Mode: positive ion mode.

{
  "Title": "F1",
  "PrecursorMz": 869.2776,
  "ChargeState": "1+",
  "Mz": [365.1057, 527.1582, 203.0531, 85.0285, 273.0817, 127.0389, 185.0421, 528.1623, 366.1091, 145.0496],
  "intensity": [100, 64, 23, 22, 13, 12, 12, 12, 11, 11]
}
By mass alone: 127.0389 C6H7O3+, 85.0285 C4H5O2+. No confident formula. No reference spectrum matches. Elutes at 17 s.

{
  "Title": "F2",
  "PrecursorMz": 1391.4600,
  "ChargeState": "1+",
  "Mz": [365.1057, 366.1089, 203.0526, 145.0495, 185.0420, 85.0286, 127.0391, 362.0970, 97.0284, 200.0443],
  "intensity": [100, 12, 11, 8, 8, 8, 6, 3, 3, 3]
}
By mass alone: 127.0391 C6H7O3+, 85.0286 C4H5O2+. No confident formula. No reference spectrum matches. Elutes at 19 s.

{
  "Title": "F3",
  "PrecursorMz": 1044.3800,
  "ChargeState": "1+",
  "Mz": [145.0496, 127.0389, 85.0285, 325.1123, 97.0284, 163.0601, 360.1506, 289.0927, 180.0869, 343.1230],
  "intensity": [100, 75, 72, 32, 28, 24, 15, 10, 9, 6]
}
By mass alone: 97.0284 C5H5O2+, 85.0285 C4H5O2+. No confident formula. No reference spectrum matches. Elutes at 22 s.

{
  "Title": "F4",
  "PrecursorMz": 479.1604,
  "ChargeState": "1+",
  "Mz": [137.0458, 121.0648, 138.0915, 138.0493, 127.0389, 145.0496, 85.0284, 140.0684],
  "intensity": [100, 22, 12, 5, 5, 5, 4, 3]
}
By mass alone: 138.0915 C8H12NO+, 137.0458 C5H5N4O+, 121.0648 C8H9O+. No confident formula. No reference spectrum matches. Elutes at 23 s.

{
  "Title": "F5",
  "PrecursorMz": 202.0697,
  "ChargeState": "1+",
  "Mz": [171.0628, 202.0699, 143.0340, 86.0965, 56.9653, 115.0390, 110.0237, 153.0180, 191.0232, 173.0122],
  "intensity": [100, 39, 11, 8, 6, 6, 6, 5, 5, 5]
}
By mass alone: 115.0390 C5H7O3+, 110.0237 C5H4NO2+. No confident formula. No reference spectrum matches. Elutes at 26 s.

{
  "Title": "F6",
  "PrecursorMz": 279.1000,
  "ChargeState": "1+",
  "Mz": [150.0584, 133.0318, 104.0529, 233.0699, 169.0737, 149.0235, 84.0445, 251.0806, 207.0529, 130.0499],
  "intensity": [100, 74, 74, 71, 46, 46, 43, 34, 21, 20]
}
Mass differences fit C5H7NO3 to 150.0584. Fragments: 150.0584 C5H12NO2S+, 149.0235 C8H5O3+, 133.0318 C5H9O2S+, 130.0499 C5H8NO3+, 104.0529 C4H10NS+, 84.0445 C4H6NO+. Likely gamma-Glutamylmethionine, CSCCC(NC(=O)CCC(N)C(=O)O)C(=O)O or a close isomer (C10H18N2O5S, [M+H]+). Elutes at 32 s.
Structure candidates for C10H18N2O5S [M+H]+, most likely first: gamma-Glutamylmethionine, CSCCC(NC(=O)CCC(N)C(=O)O)C(=O)O 0.35; not listed 0.65

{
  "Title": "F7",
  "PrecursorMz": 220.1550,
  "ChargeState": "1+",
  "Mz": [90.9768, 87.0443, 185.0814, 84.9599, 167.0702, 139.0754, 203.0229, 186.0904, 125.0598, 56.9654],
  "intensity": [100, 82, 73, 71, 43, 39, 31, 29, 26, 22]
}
The ion is C10H22NO4+. This scan alone may not settle the call. Much of the strong signal is not assigned to this ion. Elutes at 52 s.

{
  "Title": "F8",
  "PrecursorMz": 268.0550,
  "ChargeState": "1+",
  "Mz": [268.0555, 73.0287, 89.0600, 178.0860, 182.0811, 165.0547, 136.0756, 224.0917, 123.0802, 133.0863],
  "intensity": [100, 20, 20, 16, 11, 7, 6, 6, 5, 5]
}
By mass alone: 89.0600 C4H9O2+, 73.0287 C3H5O2+. Commonly read as 89.0600 (polyethylene glycol unit), though other structures fit. Formula candidates: C10H13ClF2NO3+ 0.45. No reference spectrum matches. Elutes at 76 s.

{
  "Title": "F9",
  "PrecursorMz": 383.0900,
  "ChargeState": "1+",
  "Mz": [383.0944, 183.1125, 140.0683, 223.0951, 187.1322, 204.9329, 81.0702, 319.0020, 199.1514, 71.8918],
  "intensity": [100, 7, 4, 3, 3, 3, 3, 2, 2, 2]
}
By mass alone: 81.0702 C6H9+. No confident formula. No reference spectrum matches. Elutes at 93 s.

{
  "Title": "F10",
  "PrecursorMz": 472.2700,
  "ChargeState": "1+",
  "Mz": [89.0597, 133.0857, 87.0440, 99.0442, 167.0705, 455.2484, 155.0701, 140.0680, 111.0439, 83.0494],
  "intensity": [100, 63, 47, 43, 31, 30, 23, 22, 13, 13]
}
Formula candidates: C27H38NO6+ 0.69. Under C27H38NO6+: assigned ions: 167.0705 C9H11O3+, 99.0442 C5H7O2+, 87.0440 C4H7O2+. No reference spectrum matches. Elutes at 113 s.

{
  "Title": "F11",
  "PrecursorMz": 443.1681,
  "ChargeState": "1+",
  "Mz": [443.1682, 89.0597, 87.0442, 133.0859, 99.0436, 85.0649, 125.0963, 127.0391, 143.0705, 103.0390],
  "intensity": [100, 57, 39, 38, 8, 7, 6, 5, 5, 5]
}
Peaks explained: 133.0859 C6H13O3+, 89.0597 C4H9O2+, 87.0442 C4H7O2+. Tentative composition C22H28NaO8+. Elutes at 129 s.

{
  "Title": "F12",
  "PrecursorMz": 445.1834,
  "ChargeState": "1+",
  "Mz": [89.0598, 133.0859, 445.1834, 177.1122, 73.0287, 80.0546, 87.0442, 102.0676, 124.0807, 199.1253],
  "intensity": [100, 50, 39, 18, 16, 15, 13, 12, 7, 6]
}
Tentative composition C24H29O8+. This scan alone may not settle the call. Elutes at 137 s.

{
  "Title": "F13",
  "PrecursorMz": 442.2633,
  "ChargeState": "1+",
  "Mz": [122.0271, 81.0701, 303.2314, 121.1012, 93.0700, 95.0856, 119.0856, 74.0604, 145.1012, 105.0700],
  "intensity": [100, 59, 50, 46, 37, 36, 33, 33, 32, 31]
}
Main product ions: 303.2314 C20H31O2+, 122.0271 C3H8NO2S+, 121.1012 C9H13+, 81.0701 C6H9+. Ion C23H40NO5S+, likely [M+H]+ of C23H39NO5S; structure open. Elutes at 191 s.
Structure candidates for C23H39NO5S [M+H]+, most likely first: CCCCCC=CCC(O)C(CC=CCC=CCCCC(=O)O)SCC(N)C(=O)O (in silico) 0.14; Leukotriene E3, CCCCCCCCC=CC=CC=CC(SCC(N)C(=O)O)C(O)CCCC(=O)O 0.13; not listed 0.73

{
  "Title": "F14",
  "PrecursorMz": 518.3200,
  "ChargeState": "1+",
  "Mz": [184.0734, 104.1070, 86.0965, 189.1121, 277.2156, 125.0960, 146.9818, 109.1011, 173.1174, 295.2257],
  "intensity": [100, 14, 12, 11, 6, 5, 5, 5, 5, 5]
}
By mass alone: 104.1070 C5H14NO+, 86.0965 C5H12N+. Formula candidates: C24H50NNaO7P+ 0.22. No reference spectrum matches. Elutes at 223 s.

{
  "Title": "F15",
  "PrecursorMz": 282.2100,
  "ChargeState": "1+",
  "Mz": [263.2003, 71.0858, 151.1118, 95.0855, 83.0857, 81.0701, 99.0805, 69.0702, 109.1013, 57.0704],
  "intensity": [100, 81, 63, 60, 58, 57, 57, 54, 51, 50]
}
By mass alone: 81.0701 C6H9+, 71.0858 C5H11+, 69.0702 C5H9+, 57.0704 C4H9+. No confident formula. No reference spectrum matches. Elutes at 225 s.

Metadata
Organism or sample type: Homo sapiens
MS platform: Q Exactive
Extract: ethanol-water (9:1)
Method: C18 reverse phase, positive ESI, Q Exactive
Time: day 3
Material: oral cavity swab
Repository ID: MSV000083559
